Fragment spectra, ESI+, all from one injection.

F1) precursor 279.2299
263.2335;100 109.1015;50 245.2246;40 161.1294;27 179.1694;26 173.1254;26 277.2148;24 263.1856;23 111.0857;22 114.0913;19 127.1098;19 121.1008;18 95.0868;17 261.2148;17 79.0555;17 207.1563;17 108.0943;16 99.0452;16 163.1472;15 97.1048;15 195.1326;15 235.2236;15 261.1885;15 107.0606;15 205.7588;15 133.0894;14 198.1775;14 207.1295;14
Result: Ion formula C18H31O2+; adduct and structure open. This scan alone may not settle the call. Some main peaks are unassigned, so the spectrum may be mixed. Retention time: 342 s.

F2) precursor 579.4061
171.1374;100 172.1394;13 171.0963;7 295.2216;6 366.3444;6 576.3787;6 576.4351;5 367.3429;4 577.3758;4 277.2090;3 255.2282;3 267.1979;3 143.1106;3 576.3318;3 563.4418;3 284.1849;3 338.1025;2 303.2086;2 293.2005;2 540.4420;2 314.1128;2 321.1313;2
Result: Ion formula probably C30H59O10+. Another ion of the same compound would help confirm this. Estimated probability 0.64. Retention time: 438 s.
Annotated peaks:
  171.1374 C10H19O2+

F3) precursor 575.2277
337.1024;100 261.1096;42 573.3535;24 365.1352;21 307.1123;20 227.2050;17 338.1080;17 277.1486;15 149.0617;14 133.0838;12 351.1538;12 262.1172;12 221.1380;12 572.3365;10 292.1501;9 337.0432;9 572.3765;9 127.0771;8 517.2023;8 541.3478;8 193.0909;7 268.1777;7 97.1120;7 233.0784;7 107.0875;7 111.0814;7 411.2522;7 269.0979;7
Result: Likely formula C31H36O9 ([M+Na]+, ion C31H36NaO9+). This scan alone may not settle the call. Estimated probability 0.71. Retention time: 349 s.
Annotated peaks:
  351.1538 C20H24NaO4+
  337.1024 C18H18NaO5+
  127.0771 C7H11O2+
  111.0814 C7H11O+

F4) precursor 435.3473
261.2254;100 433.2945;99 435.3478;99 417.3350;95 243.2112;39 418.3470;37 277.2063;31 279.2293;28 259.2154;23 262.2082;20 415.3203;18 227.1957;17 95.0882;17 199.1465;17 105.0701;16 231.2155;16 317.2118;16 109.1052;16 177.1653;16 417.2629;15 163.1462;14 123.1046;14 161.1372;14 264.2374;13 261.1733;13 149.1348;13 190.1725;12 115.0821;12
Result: Ion formula probably C27H47O4+. This scan alone may not settle the call. Some main peaks are unassigned, so the spectrum may be mixed. Retention time: 430 s.

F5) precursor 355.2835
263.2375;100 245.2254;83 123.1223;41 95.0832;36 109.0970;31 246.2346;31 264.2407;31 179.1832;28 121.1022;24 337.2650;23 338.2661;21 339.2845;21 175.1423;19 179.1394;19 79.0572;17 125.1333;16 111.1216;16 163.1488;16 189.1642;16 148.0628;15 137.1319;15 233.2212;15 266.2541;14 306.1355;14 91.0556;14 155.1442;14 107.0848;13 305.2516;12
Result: Likely the lipid MG 18:2 (C21H38O4, [M+H]+). Some main peaks are unassigned, so the spectrum may be mixed. Retention time: 349 s.

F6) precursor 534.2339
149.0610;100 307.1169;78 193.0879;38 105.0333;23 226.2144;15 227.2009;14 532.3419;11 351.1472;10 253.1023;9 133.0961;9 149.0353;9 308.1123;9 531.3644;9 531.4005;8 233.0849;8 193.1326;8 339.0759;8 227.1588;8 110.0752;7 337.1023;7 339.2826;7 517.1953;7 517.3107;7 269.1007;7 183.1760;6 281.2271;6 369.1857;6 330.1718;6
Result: Likely formula C27H32O10 ([M+NH4]+, ion C27H36NO10+). This scan alone may not settle the call. Estimated probability 0.89. Retention time: 351 s.
Structure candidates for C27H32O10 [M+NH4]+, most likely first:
  O=C(CCCC(=O)OCCOCCOC(=O)c1ccccc1)OCCOCCOC(=O)c1ccccc1 (in silico), p=16%
  not listed, p=84%
Annotated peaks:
  369.1857 C26H25O2+
  330.1718 C19H24NO4+
  308.1123 C15H18NO6+
  307.1169 C16H19O6+
  281.2271 C21H29+
  269.1007 C13H17O6+
  253.1023 C20H13+
  227.2009 C14H27O2+
  226.2144 C14H28NO+
  193.0879 C11H13O3+
  183.1760 C12H23O+
  149.0610 C9H9O2+
  105.0333 C7H5O+

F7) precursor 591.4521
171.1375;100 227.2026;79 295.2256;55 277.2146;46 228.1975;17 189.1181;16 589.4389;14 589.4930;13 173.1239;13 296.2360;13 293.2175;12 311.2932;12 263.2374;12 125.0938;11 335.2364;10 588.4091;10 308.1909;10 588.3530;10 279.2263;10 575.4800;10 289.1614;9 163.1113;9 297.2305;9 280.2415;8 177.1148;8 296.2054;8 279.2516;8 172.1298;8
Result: Unassigned. Retention time: 502 s.

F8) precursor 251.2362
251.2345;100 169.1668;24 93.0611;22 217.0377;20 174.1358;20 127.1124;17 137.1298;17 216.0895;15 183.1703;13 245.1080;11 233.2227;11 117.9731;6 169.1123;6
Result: Ion formula probably C17H31O+. This scan alone may not settle the call. Retention time: 398 s.

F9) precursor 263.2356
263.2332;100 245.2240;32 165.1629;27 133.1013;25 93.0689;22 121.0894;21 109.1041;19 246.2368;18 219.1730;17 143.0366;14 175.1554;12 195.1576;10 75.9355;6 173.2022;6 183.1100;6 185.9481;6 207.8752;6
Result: Tentative formulas, best first: C18H31O+, score 0.92. Assuming C18H31O+: fragment formulas: 245.2240 C18H29+, 219.1730 C15H23O+, 165.1629 C12H21+, 133.1013 C10H13+, 93.0689 C7H9+. Mass differences fit H2O to 245.2240. Retention time: 445 s.

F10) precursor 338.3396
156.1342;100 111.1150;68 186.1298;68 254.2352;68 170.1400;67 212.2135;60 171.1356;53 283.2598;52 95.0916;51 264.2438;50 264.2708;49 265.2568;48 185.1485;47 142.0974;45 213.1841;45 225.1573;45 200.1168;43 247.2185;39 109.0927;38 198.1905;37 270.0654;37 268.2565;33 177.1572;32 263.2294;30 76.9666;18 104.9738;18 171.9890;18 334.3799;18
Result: Ion formula probably C22H44NO+. This scan alone may not settle the call. Retention time: 491 s.

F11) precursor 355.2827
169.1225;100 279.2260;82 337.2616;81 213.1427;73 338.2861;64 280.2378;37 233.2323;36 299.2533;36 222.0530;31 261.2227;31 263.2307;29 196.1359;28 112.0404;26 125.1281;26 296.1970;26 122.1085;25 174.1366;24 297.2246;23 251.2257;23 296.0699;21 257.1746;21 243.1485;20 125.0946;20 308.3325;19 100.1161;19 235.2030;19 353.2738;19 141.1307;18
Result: Ion formula probably C21H39O4+. Some main peaks are unassigned, so the spectrum may be mixed. Retention time: 395 s.

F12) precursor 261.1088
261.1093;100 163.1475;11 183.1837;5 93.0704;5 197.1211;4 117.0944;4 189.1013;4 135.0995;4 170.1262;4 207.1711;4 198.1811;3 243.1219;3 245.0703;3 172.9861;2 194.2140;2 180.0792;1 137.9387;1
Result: Ion formula probably C13H18NaO4+. Another ion of the same compound would help confirm this. Retention time: 393 s.

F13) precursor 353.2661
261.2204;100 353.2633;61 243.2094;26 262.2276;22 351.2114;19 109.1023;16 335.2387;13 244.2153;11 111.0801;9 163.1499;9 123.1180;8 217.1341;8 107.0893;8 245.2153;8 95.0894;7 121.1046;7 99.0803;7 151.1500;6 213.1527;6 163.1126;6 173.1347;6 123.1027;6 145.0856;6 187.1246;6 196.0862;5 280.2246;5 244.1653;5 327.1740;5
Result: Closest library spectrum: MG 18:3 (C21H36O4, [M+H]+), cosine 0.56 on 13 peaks; too weak to name it. Tentative formulas, best first: C21H37O4+, score 0.54. Top candidate: [M+H]+ of C21H36O4. Assuming C21H37O4+: fragments: 261.2204 C18H29O+, 243.2094 C18H27+, 163.1499 C12H19+, 163.1126 C11H15O+, 145.0856 C7H13O3+, 123.1180 C9H15+, 111.0801 C7H11O+, 109.1023 C8H13+, 99.0803 C6H11O+. Retention time: 333 s.

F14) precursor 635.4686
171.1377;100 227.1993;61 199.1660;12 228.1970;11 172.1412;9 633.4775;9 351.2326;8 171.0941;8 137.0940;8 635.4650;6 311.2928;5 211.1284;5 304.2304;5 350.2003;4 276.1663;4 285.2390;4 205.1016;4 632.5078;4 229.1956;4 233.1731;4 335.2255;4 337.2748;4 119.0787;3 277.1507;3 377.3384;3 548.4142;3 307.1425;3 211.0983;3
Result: [M+H]+ of C34H66O10; a weak lead is CCCCCCCCCCCC(=O)OCCOCCOCCOCCOCCOCCOCCOC(=O)CCCCCCC or something close to it. This scan alone may not settle the call. Estimated probability 0.60. Retention time: 500 s.
Structure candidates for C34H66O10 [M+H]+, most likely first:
  CCCCCCCCCCCC(=O)OCCOCCOCCOCCOCCOCCOCCOC(=O)CCCCCCC, p=60%
  not listed, p=40%
Annotated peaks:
  311.2928 C20H39O2+
  227.1993 C14H27O2+
  171.1377 C10H19O2+

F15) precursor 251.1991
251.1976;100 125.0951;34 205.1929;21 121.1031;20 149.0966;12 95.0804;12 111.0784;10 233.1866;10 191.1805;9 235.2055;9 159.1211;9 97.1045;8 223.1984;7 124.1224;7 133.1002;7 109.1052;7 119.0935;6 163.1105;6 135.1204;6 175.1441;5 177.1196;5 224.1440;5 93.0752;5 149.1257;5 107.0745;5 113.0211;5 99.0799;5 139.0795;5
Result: Mass differences fit CH2O2 to 205.1929, C2H4O2 to 191.1805. Retention time: 345 s.

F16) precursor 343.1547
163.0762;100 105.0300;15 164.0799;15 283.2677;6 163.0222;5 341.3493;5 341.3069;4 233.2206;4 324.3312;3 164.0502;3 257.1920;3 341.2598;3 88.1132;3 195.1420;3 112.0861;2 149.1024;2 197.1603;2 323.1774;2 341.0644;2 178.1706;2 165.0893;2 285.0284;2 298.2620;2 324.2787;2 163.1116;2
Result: [M+H]+ of C20H22O5; a weak lead is Di(propylene glycol) dibenzoate, CC(COCC(C)OC(=O)c1ccccc1)OC(=O)c1ccccc1 or something close to it. This scan alone may not settle the call. Estimated probability 0.69. Retention time: 428 s.
Structure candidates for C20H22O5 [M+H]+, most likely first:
  Di(propylene glycol) dibenzoate, CC(COCC(C)OC(=O)c1ccccc1)OC(=O)c1ccccc1, p=42%
  2-(2-benzoyloxypropoxy)propyl benzoate, CC(COC(=O)c1ccccc1)OCC(C)OC(=O)c1ccccc1, p=7%
  3-(3-benzoyloxypropoxy)propyl benzoate, O=C(OCCCOCCCOC(=O)c1ccccc1)c1ccccc1, p=4%
  not listed, p=47%
Annotated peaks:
  163.0762 C10H11O2+

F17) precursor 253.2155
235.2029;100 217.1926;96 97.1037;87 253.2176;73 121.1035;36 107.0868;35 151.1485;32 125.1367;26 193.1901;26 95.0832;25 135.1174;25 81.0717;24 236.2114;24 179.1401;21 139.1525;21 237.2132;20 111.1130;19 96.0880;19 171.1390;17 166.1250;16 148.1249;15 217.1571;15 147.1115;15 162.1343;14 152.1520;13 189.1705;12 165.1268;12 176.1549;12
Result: Ion formula C16H29O2+; adduct and structure open. Retention time: 332 s.

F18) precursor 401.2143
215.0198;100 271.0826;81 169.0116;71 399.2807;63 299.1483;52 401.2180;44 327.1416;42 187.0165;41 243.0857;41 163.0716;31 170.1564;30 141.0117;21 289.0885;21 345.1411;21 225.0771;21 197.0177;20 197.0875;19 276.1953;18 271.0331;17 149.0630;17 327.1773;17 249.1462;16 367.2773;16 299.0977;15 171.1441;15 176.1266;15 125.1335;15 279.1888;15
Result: Ion formula C20H33O8+; adduct and structure open. This scan alone may not settle the call. Retention time: 392 s.

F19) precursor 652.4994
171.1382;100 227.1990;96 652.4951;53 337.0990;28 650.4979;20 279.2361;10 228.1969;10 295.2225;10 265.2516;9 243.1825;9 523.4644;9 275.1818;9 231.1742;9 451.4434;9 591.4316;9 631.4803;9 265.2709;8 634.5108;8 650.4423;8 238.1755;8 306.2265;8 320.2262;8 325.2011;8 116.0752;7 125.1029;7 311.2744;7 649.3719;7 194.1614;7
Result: [M+NH4]+ of C34H66O10; a weak lead is CCCCCCCCCCCC(=O)OCCOCCOCCOCCOCCOCCOCCOC(=O)CCCCCCC or something close to it. Likely class: Fatty Acyls. This scan alone may not settle the call. Estimated probability 0.60. Retention time: 500 s.
Structure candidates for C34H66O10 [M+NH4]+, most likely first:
  CCCCCCCCCCCC(=O)OCCOCCOCCOCCOCCOCCOCCOC(=O)CCCCCCC, p=60%
  not listed, p=40%
Annotated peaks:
  652.4951 precursor
  325.2011 C18H29O5+
  311.2744 C23H35+
  306.2265 C15H32NO5+
  275.1818 C21H23+
  265.2516 C18H33O+
  231.1742 C16H23O+
  228.1969 C13H26NO2+
  227.1990 C14H27O2+
  171.1382 C10H19O2+

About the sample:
Source: Homo sapiens
Acquired on: maXis
Extract: 80% methanol
Method: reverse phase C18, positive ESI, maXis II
Treatment: decomposition of donor body outdoors
Clinical group: deceased
Material: skin swab
Project: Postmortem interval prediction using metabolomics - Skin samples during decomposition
